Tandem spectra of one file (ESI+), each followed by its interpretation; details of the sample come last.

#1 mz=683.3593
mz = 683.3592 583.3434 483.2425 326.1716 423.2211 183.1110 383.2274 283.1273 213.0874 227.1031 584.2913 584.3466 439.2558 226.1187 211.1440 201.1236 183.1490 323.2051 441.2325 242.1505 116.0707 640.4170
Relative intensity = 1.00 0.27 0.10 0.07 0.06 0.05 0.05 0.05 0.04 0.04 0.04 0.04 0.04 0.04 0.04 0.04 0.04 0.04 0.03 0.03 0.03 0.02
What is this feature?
Ion C29H52N6NaO11+, likely [M+Na]+ of C29H52N6O11; structure open. Class: Fatty Acyls. Observed at 162 s.
Possible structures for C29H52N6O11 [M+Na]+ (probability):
N-Succinyldesferrioxamine B, CC(=O)N(O)CCCCCNC(=O)CCC(=O)N(O)CCCCCNC(=O)CCC(=O)N(O)CCCCCNC(=O)CCC(=O)O (28%)
Fulvivirgamide B2, CC(=O)NCCCCCN(O)C(=O)CCC(=O)NCCCCCN(O)C(=O)CCC(=O)NCCCCCN(O)C(=O)CCC(=O)O (24%)
something else (48%)
Peak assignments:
683.3592 C29H52N6NaO11+ precursor
583.3434 C25H48N6NaO8+
326.1716 C15H24N3O5+
323.2051 C14H28N4NaO3+
242.1505 C11H20N3O3+
227.1031 C10H15N2O4+
226.1187 C10H16N3O3+
213.0874 C9H13N2O4+
211.1440 C11H19N2O2+
201.1236 C9H17N2O3+
183.1490 C10H19N2O+
183.1110 C7H16N2NaO2+
116.0707 C5H10NO2+

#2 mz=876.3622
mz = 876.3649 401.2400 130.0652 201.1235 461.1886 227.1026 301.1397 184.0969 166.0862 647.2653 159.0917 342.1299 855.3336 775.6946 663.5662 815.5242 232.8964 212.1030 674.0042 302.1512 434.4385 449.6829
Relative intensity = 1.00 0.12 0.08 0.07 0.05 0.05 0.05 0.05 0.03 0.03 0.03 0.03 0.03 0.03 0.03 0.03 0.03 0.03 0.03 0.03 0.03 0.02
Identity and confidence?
Low-mass fragments fit 159.0917 C10H11N2+, 130.0652 C9H8N+. Observed at 166 s.

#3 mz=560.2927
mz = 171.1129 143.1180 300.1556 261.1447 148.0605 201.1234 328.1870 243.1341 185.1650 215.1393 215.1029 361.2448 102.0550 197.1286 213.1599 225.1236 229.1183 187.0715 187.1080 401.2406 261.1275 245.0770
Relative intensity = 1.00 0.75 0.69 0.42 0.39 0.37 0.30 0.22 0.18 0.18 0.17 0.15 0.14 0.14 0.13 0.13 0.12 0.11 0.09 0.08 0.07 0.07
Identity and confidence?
Best ion formula, uncertain: C24H42N5O10+. Observed at 156 s.
Peak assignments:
401.2406 C18H33N4O6+
361.2448 C16H33N4O5+
328.1870 C15H26N3O5+
300.1556 C13H22N3O5+
261.1447 C11H21N2O5+
261.1275 C19H17O+
245.0770 C9H13N2O6+
243.1341 C11H19N2O4+
229.1183 C10H17N2O4+
225.1236 C11H17N2O3+
215.1393 C10H19N2O3+
215.1029 C9H15N2O4+
213.1599 C11H21N2O2+
201.1234 C9H17N2O3+
197.1286 C10H17N2O2+
187.1080 C8H15N2O3+
187.0715 C7H11N2O4+
185.1650 C10H21N2O+
171.1129 C8H15N2O2+
148.0605 C5H10NO4+
143.1180 C7H15N2O+
102.0550 C4H8NO2+

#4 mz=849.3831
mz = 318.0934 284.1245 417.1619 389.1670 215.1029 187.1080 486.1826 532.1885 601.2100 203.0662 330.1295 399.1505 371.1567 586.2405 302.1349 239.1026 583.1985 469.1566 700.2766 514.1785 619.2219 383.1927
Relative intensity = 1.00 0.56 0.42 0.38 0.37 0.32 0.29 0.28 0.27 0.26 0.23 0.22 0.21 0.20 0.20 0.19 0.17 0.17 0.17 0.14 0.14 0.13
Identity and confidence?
Not annotated. Observed at 171 s.

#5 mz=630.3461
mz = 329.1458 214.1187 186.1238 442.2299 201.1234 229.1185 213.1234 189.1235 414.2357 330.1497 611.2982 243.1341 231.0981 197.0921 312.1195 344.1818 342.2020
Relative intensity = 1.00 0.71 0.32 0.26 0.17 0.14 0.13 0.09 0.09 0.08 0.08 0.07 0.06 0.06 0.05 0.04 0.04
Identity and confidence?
Best ion formula, uncertain: C27H48N7O10+. Observed at 163 s.
Possible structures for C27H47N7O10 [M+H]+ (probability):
CC(C)CC(NC(=O)C(CC(=O)O)NC(=O)C(CC(N)=O)NC(=O)C(NC(=O)C(NC(=O)C(C)N)C(C)C)C(C)C)C(=O)O (16%)
CCC(C)C(N)C(=O)NC(C(=O)NC(CC(N)=O)C(=O)NC(CC(=O)O)C(=O)NC(C(=O)NCC(=O)O)C(C)CC)C(C)C (in silico) (10%)
something else (74%)
Peak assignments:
442.2299 C19H32N5O7+
414.2357 C18H32N5O6+
344.1818 C15H26N3O6+
342.2020 C16H28N3O5+
329.1458 C13H21N4O6+
312.1195 C13H18N3O6+
243.1341 C11H19N2O4+
229.1185 C10H17N2O4+
214.1187 C9H16N3O3+
213.1234 C10H17N2O3+
201.1234 C9H17N2O3+
197.0921 C9H13N2O3+
189.1235 C8H17N2O3+
186.1238 C8H16N3O2+

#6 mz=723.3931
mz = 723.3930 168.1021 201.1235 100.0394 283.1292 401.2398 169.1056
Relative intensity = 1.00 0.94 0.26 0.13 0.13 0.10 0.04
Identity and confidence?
Low-mass fragments fit 168.1021 C9H14NO2+, 100.0394 C4H6NO2+. Observed at 164 s.

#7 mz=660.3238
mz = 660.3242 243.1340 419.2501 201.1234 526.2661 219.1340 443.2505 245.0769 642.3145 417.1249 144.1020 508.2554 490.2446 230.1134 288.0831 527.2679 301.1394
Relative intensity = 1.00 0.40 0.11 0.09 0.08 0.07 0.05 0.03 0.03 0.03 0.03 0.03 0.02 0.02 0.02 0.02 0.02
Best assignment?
Low-mass fragments fit 144.1020 C7H14NO2+. Observed at 162 s.

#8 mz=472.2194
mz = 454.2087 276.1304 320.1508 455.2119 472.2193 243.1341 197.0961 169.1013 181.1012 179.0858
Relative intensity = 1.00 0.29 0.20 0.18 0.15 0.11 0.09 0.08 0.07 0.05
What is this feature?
Ion C23H30N5O6+, likely [M+H]+ of C23H29N5O6; structure open. Observed at 173 s.
Possible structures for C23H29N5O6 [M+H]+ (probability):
COc1cccc(-c2nnnn2C2COC3C(NC(=O)CC4(CC(=O)O)CCCC4)COC32)c1 (15%)
something else (85%)
Peak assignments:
472.2193 C23H30N5O6+ precursor
454.2087 C23H28N5O5+
320.1508 C18H18N5O+
276.1304 C9H18N5O5+
243.1341 C11H19N2O4+
197.0961 C14H13O+
181.1012 C14H13+
179.0858 C14H11+
169.1013 C13H13+

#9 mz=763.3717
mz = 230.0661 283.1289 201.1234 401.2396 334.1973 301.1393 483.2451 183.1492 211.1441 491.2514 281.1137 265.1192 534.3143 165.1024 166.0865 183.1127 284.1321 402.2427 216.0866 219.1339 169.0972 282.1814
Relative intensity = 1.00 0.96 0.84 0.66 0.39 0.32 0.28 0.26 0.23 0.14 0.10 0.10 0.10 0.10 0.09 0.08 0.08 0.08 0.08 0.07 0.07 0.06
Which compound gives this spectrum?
Low-mass fragments fit 169.0972 C8H13N2O2+, 166.0865 C9H12NO2+, 165.1024 C9H13N2O+. Observed at 174 s.

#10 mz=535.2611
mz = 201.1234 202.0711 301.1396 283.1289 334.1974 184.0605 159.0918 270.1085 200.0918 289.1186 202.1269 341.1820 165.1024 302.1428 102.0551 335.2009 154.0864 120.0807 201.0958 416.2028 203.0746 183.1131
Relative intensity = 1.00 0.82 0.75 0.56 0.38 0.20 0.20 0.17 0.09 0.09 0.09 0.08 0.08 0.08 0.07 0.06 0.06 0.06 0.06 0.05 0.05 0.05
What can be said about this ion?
Low-mass fragments fit 165.1024 C9H13N2O+, 159.0918 C10H11N2+, 154.0864 C8H12NO2+, 120.0807 C8H10N+, 102.0551 C4H8NO2+. Observed at 161 s.

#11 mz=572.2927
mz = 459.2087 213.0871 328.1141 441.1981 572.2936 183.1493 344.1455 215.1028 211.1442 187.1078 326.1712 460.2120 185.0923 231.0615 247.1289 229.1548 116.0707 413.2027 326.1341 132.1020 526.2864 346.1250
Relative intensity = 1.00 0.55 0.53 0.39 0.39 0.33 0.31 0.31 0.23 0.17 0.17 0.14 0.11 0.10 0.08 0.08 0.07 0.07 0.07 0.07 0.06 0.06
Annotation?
Ion C25H42N5O10+, likely [M+H]+ of C25H41N5O10; structure open. Observed at 165 s.
Possible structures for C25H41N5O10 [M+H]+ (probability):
CCC(C)C(N)C(=O)NC(CC(=O)O)C(=O)NC(CC(=O)O)C(=O)N1CCCC1C(=O)NC(C(=O)O)C(C)CC (in silico) (11%)
something else (89%)
Peak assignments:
572.2936 C25H42N5O10+ precursor
526.2864 C24H40N5O8+
459.2087 C19H31N4O9+
441.1981 C19H29N4O8+
413.2027 C18H29N4O7+
346.1250 C13H20N3O8+
344.1455 C14H22N3O7+
328.1141 C13H18N3O7+
326.1712 C15H24N3O5+
326.1341 C14H20N3O6+
247.1289 C10H19N2O5+
231.0615 C8H11N2O6+
229.1548 C11H21N2O3+
215.1028 C9H15N2O4+
213.0871 C9H13N2O4+
211.1442 C11H19N2O2+
187.1078 C8H15N2O3+
185.0923 C8H13N2O3+
183.1493 C10H19N2O+
132.1020 C6H14NO2+
116.0707 C5H10NO2+

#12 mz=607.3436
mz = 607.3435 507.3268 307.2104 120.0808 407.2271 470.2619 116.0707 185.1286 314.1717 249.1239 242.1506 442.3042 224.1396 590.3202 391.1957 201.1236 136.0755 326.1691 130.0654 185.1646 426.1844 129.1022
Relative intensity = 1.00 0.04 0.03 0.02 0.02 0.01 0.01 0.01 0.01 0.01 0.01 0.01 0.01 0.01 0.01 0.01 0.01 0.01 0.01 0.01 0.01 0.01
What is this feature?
[M+Na]+ of C27H48N6O8; best candidate, uncertain: dehydroxynocardamine, O=C1CCC(O)=NCCCCCN=C(O)CCC(O)=NCCCCCN(O)C(=O)CCC(O)=NCCCCCN1O. Class: Macrolactams. Another ion of the same compound would help confirm this. Observed at 172 s.
Peak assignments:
607.3435 C27H48N6NaO8+ precursor
507.3268 C23H44N6NaO5+
442.3042 C24H41N3NaO3+
426.1844 C17H29N3NaO8+
407.2271 C18H32N4NaO5+
391.1957 C17H28N4NaO5+
326.1691 C13H25N3NaO5+
314.1717 C14H24N3O5+
307.2104 C14H28N4NaO2+
249.1239 C13H17N2O3+
242.1506 C11H20N3O3+
224.1396 C11H18N3O2+
201.1236 C9H17N2O3+
185.1646 C10H21N2O+
185.1286 C9H17N2O2+
136.0755 C8H10NO+
130.0654 C9H8N+
129.1022 C6H13N2O+
120.0808 C8H10N+
116.0707 C5H10NO2+

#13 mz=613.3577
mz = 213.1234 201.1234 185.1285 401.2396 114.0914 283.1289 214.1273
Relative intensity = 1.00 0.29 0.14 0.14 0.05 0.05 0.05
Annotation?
Ion C28H49N6O9+, likely [M+H]+ of C28H48N6O9; structure open. Observed at 184 s.
Peak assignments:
401.2396 C18H33N4O6+
283.1289 C13H19N2O5+
213.1234 C10H17N2O3+
201.1234 C9H17N2O3+
185.1285 C9H17N2O2+
114.0914 C6H12NO+

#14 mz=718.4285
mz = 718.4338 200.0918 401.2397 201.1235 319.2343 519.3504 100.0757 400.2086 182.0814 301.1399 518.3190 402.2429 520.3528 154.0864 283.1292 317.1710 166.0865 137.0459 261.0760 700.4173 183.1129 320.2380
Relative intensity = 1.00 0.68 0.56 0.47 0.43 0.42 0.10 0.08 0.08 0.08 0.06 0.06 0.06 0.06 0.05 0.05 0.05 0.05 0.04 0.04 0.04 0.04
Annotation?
Low-mass fragments fit 166.0865 C9H12NO2+, 154.0864 C8H12NO2+, 137.0459 C5H5N4O+, 100.0757 C5H10NO+. Observed at 151 s.

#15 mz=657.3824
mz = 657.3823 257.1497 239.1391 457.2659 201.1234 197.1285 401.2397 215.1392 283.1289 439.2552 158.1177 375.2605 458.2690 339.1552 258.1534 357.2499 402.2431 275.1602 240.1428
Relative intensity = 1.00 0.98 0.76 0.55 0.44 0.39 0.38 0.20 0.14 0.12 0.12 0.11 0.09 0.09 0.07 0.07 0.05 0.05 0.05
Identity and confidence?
Ion C30H53N6O10+, likely [M+H]+ of C30H52N6O10; structure open. Observed at 153 s.
Peak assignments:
657.3823 C30H53N6O10+ precursor
457.2659 C21H37N4O7+
401.2397 C18H33N4O6+
375.2605 C17H35N4O5+
357.2499 C17H33N4O4+
339.1552 C16H23N2O6+
283.1289 C13H19N2O5+
275.1602 C12H23N2O5+
257.1497 C12H21N2O4+
239.1391 C12H19N2O3+
215.1392 C10H19N2O3+
201.1234 C9H17N2O3+
197.1285 C10H17N2O2+
158.1177 C8H16NO2+

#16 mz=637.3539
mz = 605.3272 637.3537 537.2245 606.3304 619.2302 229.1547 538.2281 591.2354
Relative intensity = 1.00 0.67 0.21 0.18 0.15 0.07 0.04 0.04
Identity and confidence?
Best ion formula, uncertain: C28H50N6NaO9+. Another ion of the same compound would help confirm this. Observed at 170 s.
Peak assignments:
637.3537 C28H50N6NaO9+ precursor
605.3272 C27H46N6NaO8+
229.1547 C11H21N2O3+

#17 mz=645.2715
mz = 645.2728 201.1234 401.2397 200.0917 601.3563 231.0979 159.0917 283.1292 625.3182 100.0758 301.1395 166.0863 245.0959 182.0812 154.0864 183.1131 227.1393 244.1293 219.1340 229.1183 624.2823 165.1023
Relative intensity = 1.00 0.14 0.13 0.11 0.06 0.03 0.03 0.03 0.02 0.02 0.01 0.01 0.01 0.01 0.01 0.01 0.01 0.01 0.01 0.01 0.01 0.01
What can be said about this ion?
Low-mass fragments fit 166.0863 C9H12NO2+, 159.0917 C10H11N2+, 154.0864 C8H12NO2+, 100.0758 C5H10NO+. Observed at 184 s.

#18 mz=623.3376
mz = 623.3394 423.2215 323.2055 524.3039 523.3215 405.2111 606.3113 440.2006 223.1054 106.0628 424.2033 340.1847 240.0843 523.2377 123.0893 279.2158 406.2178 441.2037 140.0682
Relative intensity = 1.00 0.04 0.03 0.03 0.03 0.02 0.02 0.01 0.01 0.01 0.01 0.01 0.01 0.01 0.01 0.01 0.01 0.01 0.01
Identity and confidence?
[M+Na]+ of C27H48N6O9, probably deferrioxamine E, O=C1CCC(O)=NCCCCCN(O)C(=O)CCC(O)=NCCCCCN(O)C(=O)CCC(O)=NCCCCCN1O. Class: Macrolactams. Another ion of the same compound would help confirm this. Observed at 183 s.
Peak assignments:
623.3394 C27H48N6NaO9+ precursor
606.3113 C27H45N5NaO9+
523.3215 C23H44N6NaO6+
523.2377 C22H36N4NaO9+
440.2006 C18H31N3NaO8+
424.2033 C15H30N5O9+
423.2215 C18H32N4NaO6+
340.1847 C14H27N3NaO5+
323.2055 C14H28N4NaO3+
279.2158 C13H28N4NaO+
240.0843 C9H15NNaO5+
223.1054 C9H16N2NaO3+
140.0682 C5H11NNaO2+
123.0893 C5H12N2Na+
106.0628 C5H9NNa+

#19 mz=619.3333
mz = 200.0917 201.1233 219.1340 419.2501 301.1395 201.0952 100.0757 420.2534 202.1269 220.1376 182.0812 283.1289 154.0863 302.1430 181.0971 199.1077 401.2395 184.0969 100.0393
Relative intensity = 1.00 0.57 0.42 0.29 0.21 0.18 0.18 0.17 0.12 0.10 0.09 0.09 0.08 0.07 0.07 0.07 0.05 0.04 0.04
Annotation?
Low-mass fragments fit 154.0863 C8H12NO2+, 100.0757 C5H10NO+. Observed at 170 s.

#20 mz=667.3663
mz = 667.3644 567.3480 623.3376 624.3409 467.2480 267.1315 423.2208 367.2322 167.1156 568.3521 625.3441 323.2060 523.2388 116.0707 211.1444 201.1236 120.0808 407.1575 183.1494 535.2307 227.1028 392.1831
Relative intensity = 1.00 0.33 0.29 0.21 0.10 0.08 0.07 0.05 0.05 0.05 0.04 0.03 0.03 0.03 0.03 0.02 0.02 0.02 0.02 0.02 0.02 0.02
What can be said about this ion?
Ion C29H52N6NaO10+, likely [M+Na]+ of C29H52N6O10; structure open. A better scan would help confirm this. Observed at 169 s.
Peak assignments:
667.3644 C29H52N6NaO10+ precursor
623.3376 C27H48N6NaO9+
567.3480 C25H48N6NaO7+
523.2388 C22H36N4NaO9+
467.2480 C20H36N4NaO7+
267.1315 C11H20N2NaO4+
227.1028 C10H15N2O4+
211.1444 C11H19N2O2+
201.1236 C9H17N2O3+
183.1494 C10H19N2O+
167.1156 C7H16N2NaO+
120.0808 C8H10N+
116.0707 C5H10NO2+

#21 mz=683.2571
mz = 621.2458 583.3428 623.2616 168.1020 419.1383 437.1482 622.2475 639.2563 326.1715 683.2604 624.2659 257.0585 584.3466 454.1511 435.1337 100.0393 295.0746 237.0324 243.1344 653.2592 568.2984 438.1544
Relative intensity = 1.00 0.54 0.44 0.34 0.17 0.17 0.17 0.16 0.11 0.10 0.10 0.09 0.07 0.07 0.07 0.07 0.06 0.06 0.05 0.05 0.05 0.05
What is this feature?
Low-mass fragments fit 168.1020 C9H14NO2+, 100.0393 C4H6NO2+. Observed at 173 s.

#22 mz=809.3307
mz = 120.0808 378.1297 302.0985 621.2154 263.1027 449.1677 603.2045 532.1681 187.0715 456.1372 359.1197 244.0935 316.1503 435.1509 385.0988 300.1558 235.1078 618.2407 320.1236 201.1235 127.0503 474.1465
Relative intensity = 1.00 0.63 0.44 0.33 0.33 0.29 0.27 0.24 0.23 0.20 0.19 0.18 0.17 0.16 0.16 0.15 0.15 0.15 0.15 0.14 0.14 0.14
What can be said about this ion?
Low-mass fragments fit 127.0503 C5H7N2O2+, 120.0808 C8H10N+. Observed at 160 s.

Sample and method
Species: Streptomyces sp.
MS platform: Q Exactive
Method: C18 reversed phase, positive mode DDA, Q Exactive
Material: culture extract
Time: 14 days
Extract: methanol
Medium: ISP-2 agar
Dataset: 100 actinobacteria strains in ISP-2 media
